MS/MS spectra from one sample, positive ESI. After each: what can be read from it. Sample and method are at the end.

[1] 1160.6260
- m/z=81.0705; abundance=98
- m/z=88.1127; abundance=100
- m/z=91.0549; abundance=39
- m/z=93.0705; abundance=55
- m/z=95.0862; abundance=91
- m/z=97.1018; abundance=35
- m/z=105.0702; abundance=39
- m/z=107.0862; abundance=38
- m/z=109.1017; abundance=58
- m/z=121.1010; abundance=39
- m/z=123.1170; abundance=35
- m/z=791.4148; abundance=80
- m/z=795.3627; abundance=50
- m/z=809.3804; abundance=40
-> Small ions: 109.1017 C8H13+, 95.0862 C7H11+, 93.0705 C7H9+, 88.1127 C5H14N+, 81.0705 C6H9+. It comes off at 858 s.

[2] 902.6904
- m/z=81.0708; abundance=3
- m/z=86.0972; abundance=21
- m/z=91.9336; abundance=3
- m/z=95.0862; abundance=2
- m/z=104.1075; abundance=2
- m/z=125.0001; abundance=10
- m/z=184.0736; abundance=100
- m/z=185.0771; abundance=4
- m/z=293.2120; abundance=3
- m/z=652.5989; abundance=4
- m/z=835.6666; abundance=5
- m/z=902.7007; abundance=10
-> Ion C54H97NO7P+, likely [M+H]+ of C54H96NO7P; structure open. It comes off at 859 s.

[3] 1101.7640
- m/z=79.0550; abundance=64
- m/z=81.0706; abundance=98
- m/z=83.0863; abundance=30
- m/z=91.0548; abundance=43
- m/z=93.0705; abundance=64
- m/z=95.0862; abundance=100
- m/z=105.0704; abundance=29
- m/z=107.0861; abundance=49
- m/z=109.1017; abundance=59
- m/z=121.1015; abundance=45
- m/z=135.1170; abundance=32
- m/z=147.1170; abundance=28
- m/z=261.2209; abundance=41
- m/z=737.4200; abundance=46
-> Small ions: 109.1017 C8H13+, 95.0862 C7H11+, 93.0705 C7H9+, 81.0706 C6H9+, 79.0550 C6H7+. It comes off at 860 s.

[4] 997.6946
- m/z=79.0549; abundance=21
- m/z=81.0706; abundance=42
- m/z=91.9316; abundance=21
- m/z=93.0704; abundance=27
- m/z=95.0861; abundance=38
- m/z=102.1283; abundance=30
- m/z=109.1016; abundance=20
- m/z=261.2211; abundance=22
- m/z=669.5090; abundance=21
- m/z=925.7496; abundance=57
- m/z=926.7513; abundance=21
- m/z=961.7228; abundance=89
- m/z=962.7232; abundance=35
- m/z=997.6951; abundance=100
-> Precursor loses HCl to 961.7228. Small ions: 102.1283 C6H16N+, 95.0861 C7H11+, 93.0704 C7H9+, 81.0706 C6H9+, 79.0549 C6H7+. It comes off at 860 s.

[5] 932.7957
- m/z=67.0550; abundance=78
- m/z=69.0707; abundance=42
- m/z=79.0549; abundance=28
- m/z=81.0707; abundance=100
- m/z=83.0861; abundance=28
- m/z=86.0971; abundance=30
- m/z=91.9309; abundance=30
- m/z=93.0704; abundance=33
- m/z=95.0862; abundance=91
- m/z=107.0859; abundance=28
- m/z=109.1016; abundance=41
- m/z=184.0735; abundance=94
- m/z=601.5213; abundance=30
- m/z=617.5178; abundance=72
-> Small ions: 109.1016 C8H13+, 95.0862 C7H11+, 81.0707 C6H9+, 69.0707 C5H9+, 67.0550 C5H7+. It comes off at 861 s.

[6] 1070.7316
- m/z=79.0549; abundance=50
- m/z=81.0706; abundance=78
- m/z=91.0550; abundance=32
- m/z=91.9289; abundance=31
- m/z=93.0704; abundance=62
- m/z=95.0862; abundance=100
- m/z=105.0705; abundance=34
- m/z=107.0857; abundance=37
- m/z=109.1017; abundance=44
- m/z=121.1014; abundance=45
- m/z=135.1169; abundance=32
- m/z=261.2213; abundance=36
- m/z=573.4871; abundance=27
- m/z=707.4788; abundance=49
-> Small ions: 121.1014 C9H13+, 95.0862 C7H11+, 93.0704 C7H9+, 81.0706 C6H9+, 79.0549 C6H7+. It comes off at 861 s.

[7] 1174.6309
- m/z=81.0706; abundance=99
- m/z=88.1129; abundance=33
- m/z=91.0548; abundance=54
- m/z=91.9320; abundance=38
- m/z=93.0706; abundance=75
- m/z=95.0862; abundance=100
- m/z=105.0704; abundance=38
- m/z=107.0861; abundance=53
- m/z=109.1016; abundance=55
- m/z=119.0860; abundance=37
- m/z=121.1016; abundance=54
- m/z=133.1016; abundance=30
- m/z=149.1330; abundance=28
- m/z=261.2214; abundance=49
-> Small ions: 121.1016 C9H13+, 109.1016 C8H13+, 95.0862 C7H11+, 93.0706 C7H9+, 81.0706 C6H9+. It comes off at 861 s.

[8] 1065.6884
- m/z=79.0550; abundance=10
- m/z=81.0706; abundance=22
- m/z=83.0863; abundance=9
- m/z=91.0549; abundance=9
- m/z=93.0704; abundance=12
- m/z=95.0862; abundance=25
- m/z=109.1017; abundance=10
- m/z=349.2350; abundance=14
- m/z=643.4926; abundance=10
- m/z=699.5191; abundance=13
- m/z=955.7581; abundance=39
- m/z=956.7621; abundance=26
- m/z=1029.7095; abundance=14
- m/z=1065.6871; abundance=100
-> Small ions: 109.1017 C8H13+, 95.0862 C7H11+, 93.0704 C7H9+, 81.0706 C6H9+, 79.0550 C6H7+. It comes off at 861 s.

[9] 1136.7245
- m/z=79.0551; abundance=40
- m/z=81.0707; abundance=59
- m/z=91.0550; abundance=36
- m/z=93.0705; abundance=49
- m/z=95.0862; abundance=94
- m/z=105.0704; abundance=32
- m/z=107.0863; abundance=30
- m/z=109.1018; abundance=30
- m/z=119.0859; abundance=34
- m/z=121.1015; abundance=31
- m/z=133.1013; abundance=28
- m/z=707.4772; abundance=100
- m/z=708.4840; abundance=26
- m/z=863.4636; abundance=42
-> Small ions: 95.0862 C7H11+, 93.0705 C7H9+, 91.0550 C7H7+, 81.0707 C6H9+, 79.0551 C6H7+. Commonly read as 91.0550 (benzyl or tropylium), though other structures fit. It comes off at 862 s.

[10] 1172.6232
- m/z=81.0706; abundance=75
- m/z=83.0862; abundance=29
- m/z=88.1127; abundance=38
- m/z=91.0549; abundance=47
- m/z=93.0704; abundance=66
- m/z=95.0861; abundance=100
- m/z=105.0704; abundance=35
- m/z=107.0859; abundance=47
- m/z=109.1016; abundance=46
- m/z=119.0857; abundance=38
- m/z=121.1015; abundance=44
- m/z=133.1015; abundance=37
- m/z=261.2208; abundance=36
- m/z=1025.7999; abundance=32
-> Small ions: 107.0859 C8H11+, 95.0861 C7H11+, 93.0704 C7H9+, 91.0549 C7H7+, 81.0706 C6H9+. Commonly read as 91.0549 (benzyl or tropylium), though other structures fit. It comes off at 862 s.

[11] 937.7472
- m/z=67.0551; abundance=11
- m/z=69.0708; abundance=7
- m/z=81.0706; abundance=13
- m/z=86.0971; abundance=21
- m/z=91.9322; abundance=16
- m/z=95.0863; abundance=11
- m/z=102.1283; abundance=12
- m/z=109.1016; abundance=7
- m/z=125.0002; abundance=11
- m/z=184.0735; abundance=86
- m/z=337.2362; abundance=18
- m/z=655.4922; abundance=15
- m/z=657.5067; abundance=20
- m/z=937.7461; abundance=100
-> Small ions: 102.1283 C6H16N+, 95.0863 C7H11+, 86.0971 C5H12N+, 81.0706 C6H9+, 67.0551 C5H7+. It comes off at 862 s.

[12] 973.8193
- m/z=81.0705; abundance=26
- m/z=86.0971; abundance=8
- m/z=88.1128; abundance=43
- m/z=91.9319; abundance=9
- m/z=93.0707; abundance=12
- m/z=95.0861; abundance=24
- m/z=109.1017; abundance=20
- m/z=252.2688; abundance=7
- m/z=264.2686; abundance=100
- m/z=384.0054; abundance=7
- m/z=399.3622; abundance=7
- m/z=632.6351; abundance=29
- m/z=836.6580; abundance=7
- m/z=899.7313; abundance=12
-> Tentatively the lipid HexCer 53:6;O2 (C59H105NO8, [M+NH4]+). It comes off at 862 s.

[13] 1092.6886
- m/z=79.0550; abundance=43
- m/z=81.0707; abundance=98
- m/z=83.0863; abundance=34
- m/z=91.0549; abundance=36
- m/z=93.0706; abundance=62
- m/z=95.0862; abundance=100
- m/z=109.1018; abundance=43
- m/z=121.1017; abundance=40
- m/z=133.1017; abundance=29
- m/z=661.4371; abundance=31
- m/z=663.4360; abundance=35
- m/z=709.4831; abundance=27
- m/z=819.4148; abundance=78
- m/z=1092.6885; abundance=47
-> Small ions: 109.1018 C8H13+, 95.0862 C7H11+, 93.0706 C7H9+, 81.0707 C6H9+, 79.0550 C6H7+. It comes off at 863 s.

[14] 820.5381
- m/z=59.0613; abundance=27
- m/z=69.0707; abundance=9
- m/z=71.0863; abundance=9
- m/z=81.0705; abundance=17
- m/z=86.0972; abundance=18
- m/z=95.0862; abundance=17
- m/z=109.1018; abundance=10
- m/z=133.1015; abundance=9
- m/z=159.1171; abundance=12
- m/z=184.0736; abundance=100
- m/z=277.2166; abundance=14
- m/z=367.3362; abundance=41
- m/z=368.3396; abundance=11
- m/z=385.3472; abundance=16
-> Small ions: 109.1018 C8H13+, 95.0862 C7H11+, 86.0972 C5H12N+, 81.0705 C6H9+, 59.0613 C2H7N2+. It comes off at 864 s.

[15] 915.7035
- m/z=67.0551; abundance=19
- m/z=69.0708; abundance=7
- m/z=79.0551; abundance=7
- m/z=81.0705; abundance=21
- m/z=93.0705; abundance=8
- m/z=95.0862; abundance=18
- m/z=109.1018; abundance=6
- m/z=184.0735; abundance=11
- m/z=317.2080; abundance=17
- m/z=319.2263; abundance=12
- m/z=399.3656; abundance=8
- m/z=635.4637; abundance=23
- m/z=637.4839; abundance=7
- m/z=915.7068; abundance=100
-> Small ions: 95.0862 C7H11+, 93.0705 C7H9+, 81.0705 C6H9+, 79.0551 C6H7+, 67.0551 C5H7+. It comes off at 864 s.

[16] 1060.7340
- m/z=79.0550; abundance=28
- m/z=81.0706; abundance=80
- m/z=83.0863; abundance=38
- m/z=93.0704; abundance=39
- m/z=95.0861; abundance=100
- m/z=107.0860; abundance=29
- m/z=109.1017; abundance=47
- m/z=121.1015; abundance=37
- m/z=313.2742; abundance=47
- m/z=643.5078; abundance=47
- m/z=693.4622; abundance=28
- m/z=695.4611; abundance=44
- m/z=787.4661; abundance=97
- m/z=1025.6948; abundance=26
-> Small ions: 109.1017 C8H13+, 95.0861 C7H11+, 93.0704 C7H9+, 83.0863 C6H11+, 81.0706 C6H9+. It comes off at 864 s.

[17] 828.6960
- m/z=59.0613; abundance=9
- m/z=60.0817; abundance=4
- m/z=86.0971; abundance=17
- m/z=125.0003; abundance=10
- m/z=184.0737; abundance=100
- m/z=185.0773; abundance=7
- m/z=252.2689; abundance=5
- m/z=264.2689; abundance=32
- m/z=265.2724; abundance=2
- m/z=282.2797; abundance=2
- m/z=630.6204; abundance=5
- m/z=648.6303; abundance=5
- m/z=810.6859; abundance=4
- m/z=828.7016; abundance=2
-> Small ions: 86.0971 C5H12N+, 59.0613 C2H7N2+. It comes off at 864 s.

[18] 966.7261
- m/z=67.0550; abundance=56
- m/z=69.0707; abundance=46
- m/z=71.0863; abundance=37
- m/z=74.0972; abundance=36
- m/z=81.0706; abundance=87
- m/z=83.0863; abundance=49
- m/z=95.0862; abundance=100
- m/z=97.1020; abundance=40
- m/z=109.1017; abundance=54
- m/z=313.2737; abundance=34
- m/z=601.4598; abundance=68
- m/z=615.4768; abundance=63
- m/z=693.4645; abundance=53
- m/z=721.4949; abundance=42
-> Small ions: 109.1017 C8H13+, 95.0862 C7H11+, 83.0863 C6H11+, 81.0706 C6H9+, 67.0550 C5H7+. It comes off at 865 s.

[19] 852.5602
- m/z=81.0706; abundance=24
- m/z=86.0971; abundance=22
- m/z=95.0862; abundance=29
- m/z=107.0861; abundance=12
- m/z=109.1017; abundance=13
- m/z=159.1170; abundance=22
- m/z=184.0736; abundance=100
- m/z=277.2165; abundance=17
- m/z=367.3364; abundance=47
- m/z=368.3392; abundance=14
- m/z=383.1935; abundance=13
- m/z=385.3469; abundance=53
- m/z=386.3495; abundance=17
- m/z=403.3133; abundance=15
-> Small ions: 109.1017 C8H13+, 107.0861 C8H11+, 95.0862 C7H11+, 86.0971 C5H12N+, 81.0706 C6H9+. It comes off at 866 s.

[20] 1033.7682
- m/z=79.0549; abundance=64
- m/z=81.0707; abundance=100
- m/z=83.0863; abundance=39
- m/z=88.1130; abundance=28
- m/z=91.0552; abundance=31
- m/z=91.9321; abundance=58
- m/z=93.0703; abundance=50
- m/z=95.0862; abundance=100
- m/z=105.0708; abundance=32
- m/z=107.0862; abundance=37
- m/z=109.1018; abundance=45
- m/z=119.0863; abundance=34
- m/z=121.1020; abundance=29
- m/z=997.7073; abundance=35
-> Small ions: 109.1018 C8H13+, 95.0862 C7H11+, 93.0703 C7H9+, 81.0707 C6H9+, 79.0549 C6H7+. It comes off at 866 s.

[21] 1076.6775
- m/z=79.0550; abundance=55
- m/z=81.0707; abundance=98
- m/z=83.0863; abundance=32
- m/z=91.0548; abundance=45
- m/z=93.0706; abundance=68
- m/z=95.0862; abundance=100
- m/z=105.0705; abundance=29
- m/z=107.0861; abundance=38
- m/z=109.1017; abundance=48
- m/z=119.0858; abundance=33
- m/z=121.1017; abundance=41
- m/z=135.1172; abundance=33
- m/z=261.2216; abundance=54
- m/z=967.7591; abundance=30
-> Small ions: 109.1017 C8H13+, 95.0862 C7H11+, 93.0706 C7H9+, 81.0707 C6H9+, 79.0550 C6H7+. It comes off at 867 s.

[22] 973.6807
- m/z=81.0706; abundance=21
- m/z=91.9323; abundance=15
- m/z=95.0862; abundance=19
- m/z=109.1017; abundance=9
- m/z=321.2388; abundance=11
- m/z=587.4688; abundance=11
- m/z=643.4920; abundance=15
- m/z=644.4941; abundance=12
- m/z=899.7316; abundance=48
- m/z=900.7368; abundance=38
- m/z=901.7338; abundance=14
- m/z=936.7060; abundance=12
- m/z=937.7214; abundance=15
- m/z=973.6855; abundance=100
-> Small ions: 109.1017 C8H13+, 95.0862 C7H11+, 81.0706 C6H9+. It comes off at 868 s.

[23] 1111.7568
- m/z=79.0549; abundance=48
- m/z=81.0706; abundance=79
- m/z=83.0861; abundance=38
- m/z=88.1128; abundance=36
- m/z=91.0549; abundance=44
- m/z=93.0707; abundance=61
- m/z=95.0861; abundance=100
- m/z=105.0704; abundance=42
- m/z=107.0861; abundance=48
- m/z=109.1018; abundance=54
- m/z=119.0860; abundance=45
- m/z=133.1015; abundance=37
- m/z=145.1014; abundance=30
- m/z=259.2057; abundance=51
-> Small ions: 109.1018 C8H13+, 95.0861 C7H11+, 93.0707 C7H9+, 81.0706 C6H9+, 79.0549 C6H7+. It comes off at 868 s.

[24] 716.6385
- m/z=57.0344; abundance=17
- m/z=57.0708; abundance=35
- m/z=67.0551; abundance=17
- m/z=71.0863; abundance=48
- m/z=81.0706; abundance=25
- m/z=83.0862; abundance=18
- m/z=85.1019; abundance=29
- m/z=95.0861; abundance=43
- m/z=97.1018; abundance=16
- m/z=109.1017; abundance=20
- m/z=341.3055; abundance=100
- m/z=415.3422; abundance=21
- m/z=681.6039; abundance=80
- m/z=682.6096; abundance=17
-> Precursor loses H2O + NH3 to 681.6039. Tentatively CCCCCCCCCCCCCCCCCC(=O)OCC(O)COCC(CO)OC(=O)CCCCCCCCCCCCCCCCC or a related isomer (C42H82O7, [M+NH4]+). Likely class: Glycerolipids. It comes off at 868 s.
Chance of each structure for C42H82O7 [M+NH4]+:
CCCCCCCCCCCCCCCCCC(=O)OCC(O)COCC(O)COC(=O)CCCCCCCCCCCCCCCCC: 0.09
CCCCCCCCCCCCCCCCCC(=O)OCC(COCC(O)CO)OC(=O)CCCCCCCCCCCCCCCCC: 0.07
CCCCCCCCCCCCCCCCCC(=O)OCC(O)COCC(CO)OC(=O)CCCCCCCCCCCCCCCCC: 0.05
CCCCCCCCCCCCCCCCCC(=O)OC(CO)COCC(CO)OC(=O)CCCCCCCCCCCCCCCCC: 0.03
something else: 0.76

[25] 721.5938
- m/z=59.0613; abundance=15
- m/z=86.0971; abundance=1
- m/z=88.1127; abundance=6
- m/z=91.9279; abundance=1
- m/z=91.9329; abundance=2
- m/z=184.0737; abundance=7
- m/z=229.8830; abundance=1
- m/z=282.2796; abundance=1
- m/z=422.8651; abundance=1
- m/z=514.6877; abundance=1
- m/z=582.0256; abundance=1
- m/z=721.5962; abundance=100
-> Small ions: 88.1127 C5H14N+, 86.0971 C5H12N+, 59.0613 C2H7N2+. It comes off at 868 s.

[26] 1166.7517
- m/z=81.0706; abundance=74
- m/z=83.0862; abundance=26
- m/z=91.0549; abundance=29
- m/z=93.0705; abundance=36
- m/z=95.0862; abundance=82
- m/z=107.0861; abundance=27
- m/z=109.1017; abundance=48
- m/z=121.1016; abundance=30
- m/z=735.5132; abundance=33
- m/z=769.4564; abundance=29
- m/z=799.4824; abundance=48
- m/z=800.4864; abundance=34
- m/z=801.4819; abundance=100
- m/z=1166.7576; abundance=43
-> Small ions: 121.1016 C9H13+, 109.1017 C8H13+, 95.0862 C7H11+, 93.0705 C7H9+, 81.0706 C6H9+. It comes off at 869 s.

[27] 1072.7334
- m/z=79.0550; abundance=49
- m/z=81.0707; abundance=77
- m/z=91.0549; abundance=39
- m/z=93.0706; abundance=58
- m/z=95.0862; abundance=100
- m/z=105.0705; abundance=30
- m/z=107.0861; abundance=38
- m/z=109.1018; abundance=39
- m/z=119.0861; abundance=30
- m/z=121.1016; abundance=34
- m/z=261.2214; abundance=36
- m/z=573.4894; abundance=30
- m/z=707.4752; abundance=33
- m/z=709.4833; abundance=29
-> Small ions: 109.1018 C8H13+, 95.0862 C7H11+, 93.0706 C7H9+, 81.0707 C6H9+, 79.0550 C6H7+. It comes off at 869 s.

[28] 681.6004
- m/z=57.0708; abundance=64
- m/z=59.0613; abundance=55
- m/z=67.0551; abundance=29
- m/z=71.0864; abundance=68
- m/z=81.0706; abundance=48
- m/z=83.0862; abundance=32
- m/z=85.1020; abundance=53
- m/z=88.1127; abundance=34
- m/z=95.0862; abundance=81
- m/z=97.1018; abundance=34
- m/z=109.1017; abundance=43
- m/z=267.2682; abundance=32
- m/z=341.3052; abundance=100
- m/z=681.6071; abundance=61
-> Ion formula probably C42H81O6+. It comes off at 870 s.

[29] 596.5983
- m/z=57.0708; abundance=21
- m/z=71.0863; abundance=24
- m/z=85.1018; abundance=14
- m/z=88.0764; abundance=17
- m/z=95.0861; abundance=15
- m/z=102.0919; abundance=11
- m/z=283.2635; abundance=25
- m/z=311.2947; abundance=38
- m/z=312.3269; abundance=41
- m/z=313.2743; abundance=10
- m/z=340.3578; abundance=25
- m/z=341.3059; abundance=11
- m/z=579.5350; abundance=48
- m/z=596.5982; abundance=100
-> The ion is C38H78NO3+. It comes off at 870 s.

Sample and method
Species: Homo sapiens
MS platform: Q-Exactive
Study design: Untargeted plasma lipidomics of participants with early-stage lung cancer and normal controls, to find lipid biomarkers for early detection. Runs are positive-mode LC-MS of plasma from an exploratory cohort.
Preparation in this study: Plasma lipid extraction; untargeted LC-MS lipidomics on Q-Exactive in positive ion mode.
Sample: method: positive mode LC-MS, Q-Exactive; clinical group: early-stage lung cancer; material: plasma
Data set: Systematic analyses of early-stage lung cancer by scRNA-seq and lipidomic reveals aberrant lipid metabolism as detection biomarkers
